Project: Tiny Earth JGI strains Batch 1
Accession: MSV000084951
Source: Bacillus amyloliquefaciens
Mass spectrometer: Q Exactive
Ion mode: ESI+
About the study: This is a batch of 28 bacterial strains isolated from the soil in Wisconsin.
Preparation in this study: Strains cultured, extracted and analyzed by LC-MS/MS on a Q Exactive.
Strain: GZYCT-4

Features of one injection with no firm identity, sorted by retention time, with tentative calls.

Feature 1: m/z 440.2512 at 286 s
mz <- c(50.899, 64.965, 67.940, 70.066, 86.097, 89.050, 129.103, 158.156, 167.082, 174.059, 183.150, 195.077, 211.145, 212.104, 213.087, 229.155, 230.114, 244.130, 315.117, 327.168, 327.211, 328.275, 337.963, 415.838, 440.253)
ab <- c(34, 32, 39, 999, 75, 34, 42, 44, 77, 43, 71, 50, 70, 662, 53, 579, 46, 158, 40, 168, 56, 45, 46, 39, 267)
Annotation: Likely formula C20H33N5O6 ([M+H]+, ion C20H34N5O6+). A better scan would help confirm this. Estimated probability 0.93.

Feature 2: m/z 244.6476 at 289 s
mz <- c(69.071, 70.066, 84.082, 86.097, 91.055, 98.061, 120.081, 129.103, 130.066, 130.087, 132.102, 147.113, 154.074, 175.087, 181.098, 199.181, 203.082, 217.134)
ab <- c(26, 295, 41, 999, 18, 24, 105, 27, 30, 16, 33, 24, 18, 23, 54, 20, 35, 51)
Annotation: No annotation.

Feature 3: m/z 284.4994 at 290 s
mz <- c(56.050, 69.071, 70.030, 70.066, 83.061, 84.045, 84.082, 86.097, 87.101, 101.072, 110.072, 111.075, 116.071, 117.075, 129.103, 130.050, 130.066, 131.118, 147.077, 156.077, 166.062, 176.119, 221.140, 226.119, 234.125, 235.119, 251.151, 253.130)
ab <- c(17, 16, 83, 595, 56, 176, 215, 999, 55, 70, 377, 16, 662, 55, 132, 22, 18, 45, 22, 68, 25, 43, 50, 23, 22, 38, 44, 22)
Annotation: By mass alone: 84.082 C5H10N+, 84.045 C4H6NO+, 83.061 C4H7N2+.

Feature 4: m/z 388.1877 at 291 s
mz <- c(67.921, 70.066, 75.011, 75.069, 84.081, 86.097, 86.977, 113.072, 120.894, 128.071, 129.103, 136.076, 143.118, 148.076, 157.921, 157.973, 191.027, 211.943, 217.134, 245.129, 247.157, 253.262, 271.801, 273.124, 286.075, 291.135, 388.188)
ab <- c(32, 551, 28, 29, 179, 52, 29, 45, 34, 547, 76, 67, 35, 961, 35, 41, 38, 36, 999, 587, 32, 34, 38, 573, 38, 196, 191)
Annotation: Assigned ions: 273.124 C15H17N2O3+, 245.129 C14H17N2O2+, 217.134 C13H17N2O+, 148.076 C9H10NO+. Tentative composition C20H26N3O5+. Class: Carboxylic acids and derivatives. Estimated probability 0.79.

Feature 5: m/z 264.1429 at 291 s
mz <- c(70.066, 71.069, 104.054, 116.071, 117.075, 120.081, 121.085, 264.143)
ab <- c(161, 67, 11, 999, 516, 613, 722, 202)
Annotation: By mass alone: 120.081 C8H10N+, 116.071 C5H10NO2+.

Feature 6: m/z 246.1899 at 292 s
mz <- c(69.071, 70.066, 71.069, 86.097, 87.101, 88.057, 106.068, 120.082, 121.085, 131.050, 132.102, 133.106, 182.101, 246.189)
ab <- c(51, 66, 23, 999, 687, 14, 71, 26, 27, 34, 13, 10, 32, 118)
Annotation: Likely formula C12H24N2O3 ([M+H]+, ion C12H25N2O3+). Class: Carboxylic acids and derivatives. The selected precursor is its M+1 isotope peak. Estimated probability 0.92.

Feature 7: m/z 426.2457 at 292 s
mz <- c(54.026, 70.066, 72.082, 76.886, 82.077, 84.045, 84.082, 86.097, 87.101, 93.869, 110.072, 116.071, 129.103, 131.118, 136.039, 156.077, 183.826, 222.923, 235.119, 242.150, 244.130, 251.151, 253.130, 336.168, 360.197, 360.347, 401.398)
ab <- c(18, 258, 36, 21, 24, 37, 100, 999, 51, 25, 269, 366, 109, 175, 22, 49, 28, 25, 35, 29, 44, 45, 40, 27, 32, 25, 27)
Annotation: By mass alone: 131.118 C6H15N2O+, 129.103 C6H13N2O+, 116.071 C5H10NO2+, 110.072 C5H8N3+, 86.097 C5H12N+.

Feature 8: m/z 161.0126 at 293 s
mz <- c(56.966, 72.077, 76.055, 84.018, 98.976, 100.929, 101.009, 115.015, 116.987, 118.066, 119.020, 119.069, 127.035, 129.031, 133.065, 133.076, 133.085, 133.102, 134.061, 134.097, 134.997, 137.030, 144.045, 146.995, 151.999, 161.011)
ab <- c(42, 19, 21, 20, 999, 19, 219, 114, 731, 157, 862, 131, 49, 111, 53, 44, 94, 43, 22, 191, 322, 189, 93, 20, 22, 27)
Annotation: Probably not a sample metabolite as such: magnesium adduct ion, MgC4H9O3S+. Estimated probability 0.77.

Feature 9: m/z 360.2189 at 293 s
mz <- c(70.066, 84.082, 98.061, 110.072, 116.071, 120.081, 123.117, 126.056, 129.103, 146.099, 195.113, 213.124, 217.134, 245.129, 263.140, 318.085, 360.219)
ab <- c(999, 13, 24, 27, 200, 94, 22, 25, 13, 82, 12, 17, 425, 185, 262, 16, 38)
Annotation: By mass alone: 120.081 C8H10N+, 116.071 C5H10NO2+.

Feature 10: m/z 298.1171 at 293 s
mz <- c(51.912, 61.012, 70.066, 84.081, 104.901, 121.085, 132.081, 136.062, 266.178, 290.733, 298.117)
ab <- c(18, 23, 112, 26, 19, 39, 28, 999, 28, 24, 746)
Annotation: Composition C14H17N3NaO3+; not identified further. This ion alone may not settle the call.

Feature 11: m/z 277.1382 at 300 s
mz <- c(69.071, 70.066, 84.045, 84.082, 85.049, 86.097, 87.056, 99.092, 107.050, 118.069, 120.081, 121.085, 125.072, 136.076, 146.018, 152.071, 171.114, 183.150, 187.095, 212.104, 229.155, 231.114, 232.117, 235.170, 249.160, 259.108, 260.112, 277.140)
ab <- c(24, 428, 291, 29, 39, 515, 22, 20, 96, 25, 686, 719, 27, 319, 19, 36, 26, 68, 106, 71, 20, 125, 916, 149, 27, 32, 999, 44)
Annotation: Tentative composition C14H18N3O3+. Class: Carboxylic acids and derivatives. The selected precursor is its M+1 isotope peak. Estimated probability 0.88.

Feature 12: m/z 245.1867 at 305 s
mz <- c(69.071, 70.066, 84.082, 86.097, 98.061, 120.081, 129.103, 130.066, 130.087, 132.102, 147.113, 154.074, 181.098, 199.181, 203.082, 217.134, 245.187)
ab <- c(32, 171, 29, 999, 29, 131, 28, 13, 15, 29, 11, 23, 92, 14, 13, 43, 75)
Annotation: Main product ions: 120.081 C8H10N+, 86.097 C5H12N+, 70.066 C4H8N+. [M+H]+ of C12H24N2O3; a weak lead is H-Leu-Ile-OH, CCC(C)C(NC(=O)C(N)CC(C)C)C(=O)O or something close to it. Estimated probability 0.56.

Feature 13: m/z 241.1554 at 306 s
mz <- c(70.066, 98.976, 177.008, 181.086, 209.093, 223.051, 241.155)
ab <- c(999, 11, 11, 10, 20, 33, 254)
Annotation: Tentative composition C12H21N2O3+. Estimated probability 0.76.

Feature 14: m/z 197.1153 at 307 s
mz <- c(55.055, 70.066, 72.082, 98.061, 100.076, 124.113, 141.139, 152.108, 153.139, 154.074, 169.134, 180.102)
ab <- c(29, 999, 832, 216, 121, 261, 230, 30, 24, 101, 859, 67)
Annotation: By mass alone: 124.113 C8H14N+.

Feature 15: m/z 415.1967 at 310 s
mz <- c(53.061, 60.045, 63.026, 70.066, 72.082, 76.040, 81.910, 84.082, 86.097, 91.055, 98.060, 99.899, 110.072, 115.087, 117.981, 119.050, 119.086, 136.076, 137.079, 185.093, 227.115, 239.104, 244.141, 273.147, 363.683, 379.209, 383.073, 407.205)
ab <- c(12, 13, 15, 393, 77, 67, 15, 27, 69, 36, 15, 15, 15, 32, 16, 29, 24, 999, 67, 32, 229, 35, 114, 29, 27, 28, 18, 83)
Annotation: By mass alone: 136.076 C8H10NO+, 86.097 C5H12N+.

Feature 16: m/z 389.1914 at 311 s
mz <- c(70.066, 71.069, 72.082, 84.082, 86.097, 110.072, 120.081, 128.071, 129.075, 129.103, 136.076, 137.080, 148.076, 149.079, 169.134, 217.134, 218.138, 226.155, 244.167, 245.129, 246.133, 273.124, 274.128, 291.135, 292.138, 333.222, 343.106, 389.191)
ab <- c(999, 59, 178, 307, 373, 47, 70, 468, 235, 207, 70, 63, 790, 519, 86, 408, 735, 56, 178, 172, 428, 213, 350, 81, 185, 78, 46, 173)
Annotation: Tentative composition C20H26N3O5+. The selected precursor is its M+1 isotope peak. Estimated probability 0.76.

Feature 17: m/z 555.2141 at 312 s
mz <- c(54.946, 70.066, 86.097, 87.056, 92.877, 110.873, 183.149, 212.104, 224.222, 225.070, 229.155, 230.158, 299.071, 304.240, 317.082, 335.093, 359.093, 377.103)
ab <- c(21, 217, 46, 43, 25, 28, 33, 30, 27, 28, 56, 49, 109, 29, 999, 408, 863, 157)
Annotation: Tentative formulas, best first: C32H31N2O7+ (score 0.65, explains 72%). The first would be C32H30N2O7 as [M+H]+. Under C32H31N2O7+: main product ions: 377.103 C22H17O6+, 359.093 C22H15O5+, 335.093 C20H15O5+, 317.082 C20H13O4+, 299.071 C20H11O3+, 70.066 C4H8N+.

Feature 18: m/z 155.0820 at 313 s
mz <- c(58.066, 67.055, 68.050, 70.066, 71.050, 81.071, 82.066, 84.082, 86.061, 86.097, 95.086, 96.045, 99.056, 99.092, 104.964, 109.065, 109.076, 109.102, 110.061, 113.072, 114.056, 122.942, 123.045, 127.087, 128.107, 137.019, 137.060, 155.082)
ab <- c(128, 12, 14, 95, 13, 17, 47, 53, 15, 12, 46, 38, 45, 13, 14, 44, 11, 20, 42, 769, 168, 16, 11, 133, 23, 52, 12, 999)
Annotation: Fragments: 127.087 C6H11N2O+, 114.056 C5H8NO2+, 113.072 C5H9N2O+. Likely formula C7H10N2O2 ([M+H]+, ion C7H11N2O2+). Estimated probability 0.81.

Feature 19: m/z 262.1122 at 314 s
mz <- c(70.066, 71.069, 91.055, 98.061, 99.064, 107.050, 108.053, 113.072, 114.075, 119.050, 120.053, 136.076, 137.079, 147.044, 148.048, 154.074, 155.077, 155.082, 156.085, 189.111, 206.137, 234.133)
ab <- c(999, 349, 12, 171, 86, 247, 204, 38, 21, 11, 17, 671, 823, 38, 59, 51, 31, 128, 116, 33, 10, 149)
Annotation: By mass alone: 98.061 C5H8NO+.
